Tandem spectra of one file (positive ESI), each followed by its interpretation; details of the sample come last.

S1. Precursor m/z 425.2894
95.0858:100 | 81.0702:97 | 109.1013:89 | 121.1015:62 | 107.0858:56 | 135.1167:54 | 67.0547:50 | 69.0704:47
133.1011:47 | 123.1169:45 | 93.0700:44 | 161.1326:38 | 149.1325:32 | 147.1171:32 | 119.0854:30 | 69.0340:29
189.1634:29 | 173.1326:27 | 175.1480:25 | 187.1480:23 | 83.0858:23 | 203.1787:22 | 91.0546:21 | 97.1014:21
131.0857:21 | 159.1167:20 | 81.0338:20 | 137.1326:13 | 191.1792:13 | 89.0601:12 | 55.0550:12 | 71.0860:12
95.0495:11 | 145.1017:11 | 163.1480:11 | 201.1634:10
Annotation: Fragments with one fitting formula: 173.1326 C13H17+, 163.1480 C12H19+, 161.1326 C12H17+, 159.1167 C12H15+, 149.1325 C11H17+, 147.1171 C11H15+, 145.1017 C11H13+, 137.1326 C10H17+, 135.1167 C10H15+, 133.1011 C10H13+, 131.0857 C10H11+, 123.1169 C9H15+, 119.0854 C9H11+, 109.1013 C8H13+, 107.0858 C8H11+, 97.1014 C7H13+, 95.0858 C7H11+, 95.0495 C6H7O+, 93.0700 C7H9+, 91.0546 C7H7+, 89.0601 C4H9O2+, 83.0858 C6H11+, 81.0702 C6H9+, 81.0338 C5H5O+, 71.0860 C5H11+, 69.0704 C5H9+, 69.0340 C4H5O+, 67.0547 C5H7+. Often a marker: 91.0546 (benzyl or tropylium); isomers are possible. Elutes at 376 s.

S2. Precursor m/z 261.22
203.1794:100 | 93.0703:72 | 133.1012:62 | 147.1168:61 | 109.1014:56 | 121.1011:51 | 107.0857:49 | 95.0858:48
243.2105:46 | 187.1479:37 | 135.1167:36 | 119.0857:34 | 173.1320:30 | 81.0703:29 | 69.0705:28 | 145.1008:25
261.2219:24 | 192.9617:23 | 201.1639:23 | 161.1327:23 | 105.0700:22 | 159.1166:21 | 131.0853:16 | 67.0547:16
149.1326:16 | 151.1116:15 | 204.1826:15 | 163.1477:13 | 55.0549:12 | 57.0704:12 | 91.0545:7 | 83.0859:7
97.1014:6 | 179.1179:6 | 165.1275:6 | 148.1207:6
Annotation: Fragments with one fitting formula: 165.1275 C11H17O+, 161.1327 C12H17+, 151.1116 C10H15O+, 149.1326 C11H17+, 147.1168 C11H15+, 135.1167 C10H15+, 133.1012 C10H13+, 131.0853 C10H11+, 119.0857 C9H11+, 109.1014 C8H13+, 107.0857 C8H11+, 105.0700 C8H9+, 97.1014 C7H13+, 95.0858 C7H11+, 93.0703 C7H9+, 91.0545 C7H7+, 83.0859 C6H11+, 81.0703 C6H9+, 69.0705 C5H9+, 67.0547 C5H7+, 57.0704 C4H9+. Elutes at 377 s.

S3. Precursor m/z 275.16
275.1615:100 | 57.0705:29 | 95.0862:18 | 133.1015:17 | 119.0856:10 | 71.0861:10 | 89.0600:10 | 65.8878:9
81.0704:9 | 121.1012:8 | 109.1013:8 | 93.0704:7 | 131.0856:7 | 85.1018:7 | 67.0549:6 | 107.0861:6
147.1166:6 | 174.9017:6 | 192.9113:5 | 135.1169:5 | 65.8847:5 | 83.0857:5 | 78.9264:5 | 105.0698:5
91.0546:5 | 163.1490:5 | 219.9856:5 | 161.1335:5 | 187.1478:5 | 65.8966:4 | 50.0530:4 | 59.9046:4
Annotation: Fragments with one fitting formula: 135.1169 C10H15+, 119.0856 C9H11+, 109.1013 C8H13+, 107.0861 C8H11+, 105.0698 C8H9+, 95.0862 C7H11+, 93.0704 C7H9+, 89.0600 C4H9O2+, 83.0857 C6H11+, 81.0704 C6H9+, 71.0861 C5H11+. Often a marker: 89.0600 (polyethylene glycol unit); isomers are possible. Elutes at 377 s.

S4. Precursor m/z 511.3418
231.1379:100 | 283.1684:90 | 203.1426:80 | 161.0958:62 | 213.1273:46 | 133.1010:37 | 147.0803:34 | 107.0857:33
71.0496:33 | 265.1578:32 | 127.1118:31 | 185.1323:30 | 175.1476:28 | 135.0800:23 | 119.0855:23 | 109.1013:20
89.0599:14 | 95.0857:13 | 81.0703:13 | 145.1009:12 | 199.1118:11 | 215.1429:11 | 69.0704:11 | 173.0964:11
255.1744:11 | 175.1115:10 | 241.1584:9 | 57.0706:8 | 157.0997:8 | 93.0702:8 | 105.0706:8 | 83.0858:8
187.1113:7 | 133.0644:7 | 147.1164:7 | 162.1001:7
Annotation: Fragments with one fitting formula: 147.0803 C10H11O+, 133.1010 C10H13+, 127.1118 C8H15O+, 119.0855 C9H11+, 109.1013 C8H13+, 107.0857 C8H11+, 95.0857 C7H11+, 93.0702 C7H9+, 89.0599 C4H9O2+, 83.0858 C6H11+, 81.0703 C6H9+, 71.0496 C4H7O+, 69.0704 C5H9+. Elutes at 380 s.

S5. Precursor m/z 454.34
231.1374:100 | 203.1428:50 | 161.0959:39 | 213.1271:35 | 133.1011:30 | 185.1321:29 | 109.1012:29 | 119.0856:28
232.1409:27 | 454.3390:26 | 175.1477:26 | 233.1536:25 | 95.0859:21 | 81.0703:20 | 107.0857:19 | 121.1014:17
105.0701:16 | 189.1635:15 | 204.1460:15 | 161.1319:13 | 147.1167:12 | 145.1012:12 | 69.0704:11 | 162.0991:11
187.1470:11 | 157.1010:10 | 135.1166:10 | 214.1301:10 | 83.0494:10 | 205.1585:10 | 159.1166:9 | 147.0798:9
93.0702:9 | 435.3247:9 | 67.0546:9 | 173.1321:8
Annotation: The ion is C30H45O3+. What was isolated is the M+1 isotope of that ion. Elutes at 381 s.

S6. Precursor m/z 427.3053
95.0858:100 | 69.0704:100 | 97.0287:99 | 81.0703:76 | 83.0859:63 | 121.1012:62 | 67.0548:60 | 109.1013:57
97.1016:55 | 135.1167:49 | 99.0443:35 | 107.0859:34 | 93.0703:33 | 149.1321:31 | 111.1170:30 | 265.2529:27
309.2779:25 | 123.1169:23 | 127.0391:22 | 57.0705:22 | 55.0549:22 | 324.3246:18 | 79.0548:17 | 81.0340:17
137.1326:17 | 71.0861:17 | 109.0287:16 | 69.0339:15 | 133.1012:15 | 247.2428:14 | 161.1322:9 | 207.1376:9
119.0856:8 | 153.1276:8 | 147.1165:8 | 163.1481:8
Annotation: Fragments with one fitting formula: 163.1481 C12H19+, 153.1276 C10H17O+, 137.1326 C10H17+, 135.1167 C10H15+, 133.1012 C10H13+, 127.0391 C6H7O3+, 123.1169 C9H15+, 119.0856 C9H11+, 111.1170 C8H15+, 109.1013 C8H13+, 109.0287 C6H5O2+, 107.0859 C8H11+, 99.0443 C5H7O2+, 97.1016 C7H13+, 97.0287 C5H5O2+, 95.0858 C7H11+, 93.0703 C7H9+, 83.0859 C6H11+, 81.0703 C6H9+, 81.0340 C5H5O+, 79.0548 C6H7+, 71.0861 C5H11+, 69.0704 C5H9+, 69.0339 C4H5O+, 67.0548 C5H7+. Elutes at 385 s.

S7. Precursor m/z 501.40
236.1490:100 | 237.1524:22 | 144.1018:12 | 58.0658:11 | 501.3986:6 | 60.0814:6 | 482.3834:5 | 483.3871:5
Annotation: Fragments with one fitting formula: 144.1018 C7H14NO2+. Elutes at 390 s.

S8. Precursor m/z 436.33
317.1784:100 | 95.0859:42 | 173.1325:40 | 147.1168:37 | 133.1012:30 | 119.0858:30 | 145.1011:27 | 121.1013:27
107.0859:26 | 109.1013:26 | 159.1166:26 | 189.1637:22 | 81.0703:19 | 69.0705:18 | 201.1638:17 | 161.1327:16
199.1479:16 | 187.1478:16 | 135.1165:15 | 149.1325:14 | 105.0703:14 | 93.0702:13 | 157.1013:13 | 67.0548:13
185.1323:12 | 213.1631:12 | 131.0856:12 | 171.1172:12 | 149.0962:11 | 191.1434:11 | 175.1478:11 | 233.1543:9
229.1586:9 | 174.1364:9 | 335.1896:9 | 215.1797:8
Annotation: Fragments with one fitting formula: 173.1325 C13H17+, 171.1172 C13H15+, 161.1327 C12H17+, 159.1166 C12H15+, 157.1013 C12H13+, 149.1325 C11H17+, 149.0962 C10H13O+, 147.1168 C11H15+, 145.1011 C11H13+, 133.1012 C10H13+, 131.0856 C10H11+, 119.0858 C9H11+, 109.1013 C8H13+, 107.0859 C8H11+, 105.0703 C8H9+, 95.0859 C7H11+, 93.0702 C7H9+, 81.0703 C6H9+, 67.0548 C5H7+. Elutes at 392 s.

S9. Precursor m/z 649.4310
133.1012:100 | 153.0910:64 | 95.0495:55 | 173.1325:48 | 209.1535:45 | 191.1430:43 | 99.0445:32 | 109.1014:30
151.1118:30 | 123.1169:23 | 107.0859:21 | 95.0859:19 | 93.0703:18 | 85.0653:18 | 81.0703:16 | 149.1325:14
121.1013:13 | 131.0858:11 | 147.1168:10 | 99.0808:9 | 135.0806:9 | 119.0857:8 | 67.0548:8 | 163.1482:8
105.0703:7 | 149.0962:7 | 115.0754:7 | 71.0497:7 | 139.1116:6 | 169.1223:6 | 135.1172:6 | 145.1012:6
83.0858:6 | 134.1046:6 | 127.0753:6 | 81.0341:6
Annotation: Fragments with one fitting formula: 173.1325 C13H17+, 169.1223 C10H17O2+, 163.1482 C12H19+, 151.1118 C10H15O+, 149.1325 C11H17+, 149.0962 C10H13O+, 147.1168 C11H15+, 145.1012 C11H13+, 139.1116 C9H15O+, 135.1172 C10H15+, 135.0806 C9H11O+, 133.1012 C10H13+, 131.0858 C10H11+, 127.0753 C7H11O2+, 123.1169 C9H15+, 119.0857 C9H11+, 115.0754 C6H11O2+, 109.1014 C8H13+, 107.0859 C8H11+, 105.0703 C8H9+, 99.0808 C6H11O+, 99.0445 C5H7O2+, 95.0859 C7H11+, 95.0495 C6H7O+, 93.0703 C7H9+, 85.0653 C5H9O+, 83.0858 C6H11+, 81.0703 C6H9+, 81.0341 C5H5O+, 71.0497 C4H7O+, 67.0548 C5H7+. Elutes at 392 s.

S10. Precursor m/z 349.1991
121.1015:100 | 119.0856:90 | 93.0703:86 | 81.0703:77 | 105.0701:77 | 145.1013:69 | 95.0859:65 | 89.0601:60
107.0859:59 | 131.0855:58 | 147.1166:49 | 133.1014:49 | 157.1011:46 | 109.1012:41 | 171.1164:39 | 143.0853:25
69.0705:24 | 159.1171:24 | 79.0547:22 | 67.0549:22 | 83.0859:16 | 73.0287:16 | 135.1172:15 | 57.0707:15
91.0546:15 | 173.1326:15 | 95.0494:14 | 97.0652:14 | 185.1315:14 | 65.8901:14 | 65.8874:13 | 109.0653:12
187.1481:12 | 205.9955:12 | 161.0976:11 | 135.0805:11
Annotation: Fragments with one fitting formula: 173.1326 C13H17+, 159.1171 C12H15+, 157.1011 C12H13+, 147.1166 C11H15+, 145.1013 C11H13+, 135.1172 C10H15+, 135.0805 C9H11O+, 133.1014 C10H13+, 131.0855 C10H11+, 119.0856 C9H11+, 109.1012 C8H13+, 109.0653 C7H9O+, 107.0859 C8H11+, 105.0701 C8H9+, 97.0652 C6H9O+, 95.0859 C7H11+, 95.0494 C6H7O+, 93.0703 C7H9+, 91.0546 C7H7+, 89.0601 C4H9O2+, 83.0859 C6H11+, 81.0703 C6H9+, 79.0547 C6H7+, 73.0287 C3H5O2+. Often a marker: 89.0601 (polyethylene glycol unit); isomers are possible. Elutes at 393 s.

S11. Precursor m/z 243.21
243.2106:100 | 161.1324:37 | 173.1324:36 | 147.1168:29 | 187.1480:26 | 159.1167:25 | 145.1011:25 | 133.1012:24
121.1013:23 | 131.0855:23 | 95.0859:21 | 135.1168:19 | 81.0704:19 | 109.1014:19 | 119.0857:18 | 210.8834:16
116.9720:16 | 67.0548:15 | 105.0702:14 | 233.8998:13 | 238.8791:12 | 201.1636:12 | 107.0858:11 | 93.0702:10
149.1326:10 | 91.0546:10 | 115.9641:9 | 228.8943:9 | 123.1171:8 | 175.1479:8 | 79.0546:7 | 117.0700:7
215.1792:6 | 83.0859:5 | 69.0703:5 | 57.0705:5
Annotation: Fragments with one fitting formula: 173.1324 C13H17+, 161.1324 C12H17+, 159.1167 C12H15+, 149.1326 C11H17+, 147.1168 C11H15+, 145.1011 C11H13+, 135.1168 C10H15+, 133.1012 C10H13+, 131.0855 C10H11+, 123.1171 C9H15+, 119.0857 C9H11+, 117.0700 C9H9+, 109.1014 C8H13+, 107.0858 C8H11+, 105.0702 C8H9+, 95.0859 C7H11+, 93.0702 C7H9+, 91.0546 C7H7+, 83.0859 C6H11+, 81.0704 C6H9+, 79.0546 C6H7+, 69.0703 C5H9+. Often a marker: 91.0546 (benzyl or tropylium); isomers are possible. Elutes at 393 s.

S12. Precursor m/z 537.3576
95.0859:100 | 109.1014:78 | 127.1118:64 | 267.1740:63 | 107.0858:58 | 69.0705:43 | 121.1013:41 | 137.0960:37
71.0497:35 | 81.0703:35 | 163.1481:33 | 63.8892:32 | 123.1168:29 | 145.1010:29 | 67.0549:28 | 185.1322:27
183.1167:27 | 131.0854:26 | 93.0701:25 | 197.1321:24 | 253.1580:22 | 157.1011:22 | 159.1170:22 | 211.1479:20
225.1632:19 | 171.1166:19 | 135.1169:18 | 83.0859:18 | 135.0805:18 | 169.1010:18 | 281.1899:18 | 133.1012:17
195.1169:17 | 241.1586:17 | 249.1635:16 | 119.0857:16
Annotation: Fragments with one fitting formula: 169.1010 C13H13+, 163.1481 C12H19+, 159.1170 C12H15+, 157.1011 C12H13+, 145.1010 C11H13+, 137.0960 C9H13O+, 135.1169 C10H15+, 135.0805 C9H11O+, 133.1012 C10H13+, 131.0854 C10H11+, 127.1118 C8H15O+, 123.1168 C9H15+, 119.0857 C9H11+, 109.1014 C8H13+, 107.0858 C8H11+, 95.0859 C7H11+, 93.0701 C7H9+, 83.0859 C6H11+, 81.0703 C6H9+, 71.0497 C4H7O+. Elutes at 395 s.

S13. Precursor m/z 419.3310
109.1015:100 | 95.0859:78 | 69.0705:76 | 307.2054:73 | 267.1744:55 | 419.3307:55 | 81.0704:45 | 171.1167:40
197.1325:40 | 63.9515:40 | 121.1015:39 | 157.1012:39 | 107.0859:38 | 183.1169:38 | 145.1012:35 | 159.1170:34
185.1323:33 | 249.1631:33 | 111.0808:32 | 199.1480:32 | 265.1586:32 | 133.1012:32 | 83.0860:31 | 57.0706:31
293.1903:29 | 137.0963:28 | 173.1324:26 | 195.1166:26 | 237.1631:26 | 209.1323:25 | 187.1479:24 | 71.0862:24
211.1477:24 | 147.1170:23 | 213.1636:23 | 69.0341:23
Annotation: Fragments with one fitting formula: 173.1324 C13H17+, 171.1167 C13H15+, 159.1170 C12H15+, 157.1012 C12H13+, 147.1170 C11H15+, 145.1012 C11H13+, 137.0963 C9H13O+, 133.1012 C10H13+, 111.0808 C7H11O+, 109.1015 C8H13+, 107.0859 C8H11+, 95.0859 C7H11+, 83.0860 C6H11+, 81.0704 C6H9+, 69.0341 C4H5O+. Elutes at 396 s.

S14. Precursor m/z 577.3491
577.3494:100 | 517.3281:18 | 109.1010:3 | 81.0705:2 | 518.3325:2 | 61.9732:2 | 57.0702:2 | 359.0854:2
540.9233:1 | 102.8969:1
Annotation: Fragments with one fitting formula: 109.1010 C8H13+, 81.0705 C6H9+, 57.0702 C4H9+. Elutes at 396 s.

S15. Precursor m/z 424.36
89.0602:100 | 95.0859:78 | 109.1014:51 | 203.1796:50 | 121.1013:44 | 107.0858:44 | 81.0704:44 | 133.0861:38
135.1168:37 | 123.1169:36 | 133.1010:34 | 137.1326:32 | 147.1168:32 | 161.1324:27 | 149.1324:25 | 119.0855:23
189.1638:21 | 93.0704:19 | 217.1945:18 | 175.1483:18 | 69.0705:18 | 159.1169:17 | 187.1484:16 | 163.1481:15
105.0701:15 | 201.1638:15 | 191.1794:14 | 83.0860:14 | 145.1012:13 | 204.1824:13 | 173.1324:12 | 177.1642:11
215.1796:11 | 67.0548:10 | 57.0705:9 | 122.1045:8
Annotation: Fragments with one fitting formula: 173.1324 C13H17+, 163.1481 C12H19+, 161.1324 C12H17+, 159.1169 C12H15+, 149.1324 C11H17+, 147.1168 C11H15+, 145.1012 C11H13+, 137.1326 C10H17+, 135.1168 C10H15+, 133.1010 C10H13+, 133.0861 C6H13O3+, 123.1169 C9H15+, 119.0855 C9H11+, 109.1014 C8H13+, 107.0858 C8H11+, 105.0701 C8H9+, 95.0859 C7H11+, 93.0704 C7H9+, 89.0602 C4H9O2+, 83.0860 C6H11+, 81.0704 C6H9+, 67.0548 C5H7+. Often a marker: 133.0861 (polyethylene glycol unit), 89.0602 (polyethylene glycol unit); isomers are possible. Elutes at 397 s.

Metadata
Species: Euphorbiaceae
Mass spectrometer: Q-Exactive Plus
Preparation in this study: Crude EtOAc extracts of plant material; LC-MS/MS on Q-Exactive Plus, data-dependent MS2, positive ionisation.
Material: plant crude extract
Extract: ethyl acetate
Setting: New Caledonia
Method: Q-Exactive Plus, ddMS2, positive mode
Data set: New Caledonian Euphorbiaceae part2
